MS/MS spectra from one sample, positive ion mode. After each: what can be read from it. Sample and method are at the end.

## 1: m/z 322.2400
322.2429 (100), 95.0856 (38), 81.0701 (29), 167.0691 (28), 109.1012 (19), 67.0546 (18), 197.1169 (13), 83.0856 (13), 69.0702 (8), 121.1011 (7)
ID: Small ions: 121.1011 C9H13+, 109.1012 C8H13+, 95.0856 C7H11+, 83.0856 C6H11+, 81.0701 C6H9+, 69.0702 C5H9+, 67.0546 C5H7+. Formula: undetermined. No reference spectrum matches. RT = 387 s

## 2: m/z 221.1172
156.9696 (100), 165.0546 (79, C9H9O3+), 161.0963 (71, C11H13O+), 179.1064 (65, C11H15O2+), 95.0855 (62, C7H11+), 221.1175 (59, C13H17O3+ (precursor)), 138.9591 (55), 139.9239 (46), 81.0700 (46, C6H9+), 97.9914 (39)
ID: Ion formula C13H17O3+; adduct and structure open. RT = 387 s

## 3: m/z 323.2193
235.1673 (100, C13H24NaO2+), 323.2185 (77, C17H32NaO4+ (precursor)), 137.0570 (47, C6H10NaO2+), 95.0855 (41, C7H11+), 81.0701 (39, C6H9+), 125.0211 (30, C4H6NaO3+), 109.1012 (29, C8H13+), 74.9311 (17), 167.0705 (16), 305.2087 (13, C17H30NaO3+)
ID: C17H32NaO4+; most likely C17H32O4 as [M+Na]+. No structure assigned. RT = 389 s

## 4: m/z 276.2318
119.0854 (100, C9H11+), 99.9870 (70), 259.2053 (53, C18H27O+), 213.0802 (49), 159.1169 (48, C12H15+), 145.1010 (41, C11H13+), 161.1326 (40, C12H17+), 147.1171 (39, C11H15+), 241.1952 (36, C18H25+), 105.0700 (33, C8H9+)
ID: Tentative composition C18H30NO+. RT = 390 s

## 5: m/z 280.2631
95.0855 (100, C7H11+), 81.0701 (90, C6H9+), 109.1012 (59, C8H13+), 67.0546 (54, C5H7+), 69.0702 (49, C5H9+), 263.2367 (47, C18H31O+), 83.0857 (46, C6H11+), 245.2260 (44, C18H29+), 280.2635 (42, C18H34NO+ (precursor)), 57.0704 (37, C4H9+)
ID: Ion formula C18H34NO+; adduct and structure open. Class: Fatty Acyls. RT = 390 s

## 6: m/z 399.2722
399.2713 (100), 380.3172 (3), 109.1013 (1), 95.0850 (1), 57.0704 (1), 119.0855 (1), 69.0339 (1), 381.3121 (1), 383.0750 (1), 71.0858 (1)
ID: Small ions: 119.0855 C9H11+, 109.1013 C8H13+, 95.0850 C7H11+, 71.0858 C5H11+, 69.0339 C4H5O+, 57.0704 C4H9+. Formula: undetermined. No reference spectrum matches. RT = 392 s

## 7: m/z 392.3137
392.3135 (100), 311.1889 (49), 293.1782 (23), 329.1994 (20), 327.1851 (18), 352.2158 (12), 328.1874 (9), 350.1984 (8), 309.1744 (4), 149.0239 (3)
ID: Ion formula C22H43NNaO3+; adduct and structure open. This ion alone may not settle the call. Some main peaks are unassigned, so the spectrum may be mixed. RT = 392 s

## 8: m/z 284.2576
284.2581 (100, C17H34NO2+ (precursor)), 95.0854 (22, C7H11+), 81.0701 (17, C6H9+), 57.0703 (17, C4H9+), 71.0858 (13, C5H11+), 238.2529 (11, C16H32N+), 69.0702 (11, C5H9+), 109.1011 (6, C8H13+), 83.0856 (6, C6H11+), 97.1011 (5, C7H13+)
ID: Tentative composition C17H34NO2+. RT = 393 s

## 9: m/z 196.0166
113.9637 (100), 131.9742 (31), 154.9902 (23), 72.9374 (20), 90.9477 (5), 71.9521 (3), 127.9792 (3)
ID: Likely inorganic or metal-containing ion. RT = 393 s

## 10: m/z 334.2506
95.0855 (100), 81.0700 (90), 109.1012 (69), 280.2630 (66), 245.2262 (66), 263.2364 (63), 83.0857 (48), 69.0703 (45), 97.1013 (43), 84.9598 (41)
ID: Candidate ion formulas, none certain: C17H37NO3P+, score 0.57. Top candidate: [M+H]+ of C17H36NO3P. If C17H37NO3P+: assigned ions: 109.1012 C8H13+, 97.1013 C7H13+, 95.0855 C7H11+, 83.0857 C6H11+, 81.0700 C6H9+, 69.0703 C5H9+. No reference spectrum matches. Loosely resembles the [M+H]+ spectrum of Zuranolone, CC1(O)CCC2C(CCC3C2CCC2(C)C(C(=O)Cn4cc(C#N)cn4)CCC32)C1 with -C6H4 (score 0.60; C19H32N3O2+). RT = 393 s

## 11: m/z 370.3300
81.0701 (100, C6H9+), 95.0856 (94, C7H11+), 335.2941 (84, C22H39O2+), 67.0545 (61, C5H7+), 109.1012 (52, C8H13+), 84.9598 (50), 83.0855 (39, C6H11+), 57.0703 (38, C4H9+), 69.0703 (36, C5H9+), 97.1011 (34, C7H13+)
ID: C22H44NO3+; most likely C22H43NO3 as [M+H]+. No structure assigned. RT = 394 s

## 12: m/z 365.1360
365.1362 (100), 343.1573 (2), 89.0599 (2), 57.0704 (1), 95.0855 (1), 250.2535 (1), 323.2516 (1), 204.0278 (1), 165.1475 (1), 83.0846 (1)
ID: Tentative composition C20H22NaO5+. This scan alone may not settle the call. RT = 394 s

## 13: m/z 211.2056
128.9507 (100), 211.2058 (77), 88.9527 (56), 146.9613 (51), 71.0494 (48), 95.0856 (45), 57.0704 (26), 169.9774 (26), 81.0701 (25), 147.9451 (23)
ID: Ion formula C14H27O+; adduct and structure open. This scan alone may not settle the call. RT = 394 s

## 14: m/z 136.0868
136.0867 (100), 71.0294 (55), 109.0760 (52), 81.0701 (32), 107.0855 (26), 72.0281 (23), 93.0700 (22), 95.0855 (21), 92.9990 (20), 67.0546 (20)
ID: Ion formula C7H10N3+; adduct and structure open. RT = 395 s

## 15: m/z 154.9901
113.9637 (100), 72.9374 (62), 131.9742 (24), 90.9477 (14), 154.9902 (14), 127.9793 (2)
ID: Likely inorganic or metal-containing ion. RT = 395 s

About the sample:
Organism or sample type: Mus musculus
Acquired on: Q Exactive
Strain: C57BL/6N
Method: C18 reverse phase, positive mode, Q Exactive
Treatment: sleep deprivation
Extract: methanol-water (4:1)
Material: serum
Title: ONR Primary - plasma
Accession: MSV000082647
